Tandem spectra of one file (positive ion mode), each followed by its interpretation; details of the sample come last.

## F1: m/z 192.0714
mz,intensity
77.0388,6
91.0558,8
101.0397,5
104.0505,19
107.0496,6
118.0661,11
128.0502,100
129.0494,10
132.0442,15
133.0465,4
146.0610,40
Likely calcium adduct ion: CaC7H12N4+. It comes off at 3.3 min.

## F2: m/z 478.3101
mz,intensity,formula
95.0482,5,C6H7O+
135.0804,6,C9H11O+
183.2136,4,
184.0742,4,
269.1243,4,
315.1535,4,
326.9721,4,
380.3326,100,C27H42N+ (loss of H3PO4)
381.3352,29,
382.3437,5,C27H44N+ (loss of HO4P)
388.0397,4,
398.3417,39,C27H44NO+ (loss of HPO3)
399.3413,11,
413.2348,4,
C27H45NO4P+; most likely C27H44NO4P as [M+H]+. No structure assigned. It comes off at 4.8 min.
Possible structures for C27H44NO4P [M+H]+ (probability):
  0.10 CC1CCC2C(C)C3C(CC4C5CC=C6CC(OP(=O)(O)O)CCC6(C)C5CCC43C)N2C1 (in silico)
  0.04 CC1CCC2C(C)C3CCC4C(CC5C4CC=C4CC(OP(=O)(O)O)CCC45C)C3CN2C1 (in silico)
  0.86 something else

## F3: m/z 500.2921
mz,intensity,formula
166.0844,10,
188.9234,8,
239.1169,7,
278.8491,10,
334.1543,7,
380.3306,100,C25H43NNa+ (loss of C2HO4P)
381.3371,43,
382.3398,8,
Best ion formula, uncertain: C27H44NNaO4P+. Another ion of the same compound would help confirm this. It comes off at 4.8 min.

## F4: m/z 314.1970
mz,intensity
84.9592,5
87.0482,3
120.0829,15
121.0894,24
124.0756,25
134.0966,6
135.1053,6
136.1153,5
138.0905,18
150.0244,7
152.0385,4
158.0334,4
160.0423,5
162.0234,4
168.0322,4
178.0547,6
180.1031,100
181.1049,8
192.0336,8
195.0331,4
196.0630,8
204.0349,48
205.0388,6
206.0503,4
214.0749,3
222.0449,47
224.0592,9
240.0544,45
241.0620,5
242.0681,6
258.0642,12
Best ion formula, uncertain: C16H28NO5+. Much of the strong signal is not assigned to this ion. It comes off at 5.7 min.

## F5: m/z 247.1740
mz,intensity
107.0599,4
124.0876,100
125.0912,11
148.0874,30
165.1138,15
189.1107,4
Best ion formula, uncertain: C16H23O2+. It comes off at 8.6 min.

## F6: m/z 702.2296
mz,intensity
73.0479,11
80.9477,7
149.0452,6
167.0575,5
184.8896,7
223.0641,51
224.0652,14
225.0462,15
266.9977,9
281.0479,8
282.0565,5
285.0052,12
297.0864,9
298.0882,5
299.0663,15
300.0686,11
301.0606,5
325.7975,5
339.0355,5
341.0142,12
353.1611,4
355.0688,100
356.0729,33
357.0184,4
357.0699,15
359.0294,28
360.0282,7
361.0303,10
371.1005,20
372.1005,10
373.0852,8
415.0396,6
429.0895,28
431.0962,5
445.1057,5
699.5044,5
Likely siloxane background ion. It comes off at 10.1 min.

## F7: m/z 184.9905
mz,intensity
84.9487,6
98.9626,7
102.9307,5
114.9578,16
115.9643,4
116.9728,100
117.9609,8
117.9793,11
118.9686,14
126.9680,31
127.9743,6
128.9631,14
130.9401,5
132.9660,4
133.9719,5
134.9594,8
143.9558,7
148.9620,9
Likely inorganic or metal-containing ion. It comes off at 10.6 min.

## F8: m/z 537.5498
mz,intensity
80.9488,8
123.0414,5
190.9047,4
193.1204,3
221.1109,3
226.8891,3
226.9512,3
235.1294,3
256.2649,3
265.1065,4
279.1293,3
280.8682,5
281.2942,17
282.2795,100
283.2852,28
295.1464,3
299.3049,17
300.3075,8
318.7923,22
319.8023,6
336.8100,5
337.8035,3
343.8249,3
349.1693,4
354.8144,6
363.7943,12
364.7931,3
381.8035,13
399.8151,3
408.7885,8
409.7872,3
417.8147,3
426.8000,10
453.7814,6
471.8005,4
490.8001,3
Likely inorganic or metal-containing ion. A better scan would help confirm this. It comes off at 11.0 min.

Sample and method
Organism: Homo sapiens
Acquired on: maXis
Preparation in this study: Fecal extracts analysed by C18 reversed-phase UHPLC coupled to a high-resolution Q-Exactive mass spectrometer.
Material: feces
Clinical group: Crohn's disease
Title: IBD Severity Part 2 Human Samples
Keywords: Human, IBD, Fecal, Serum
Repository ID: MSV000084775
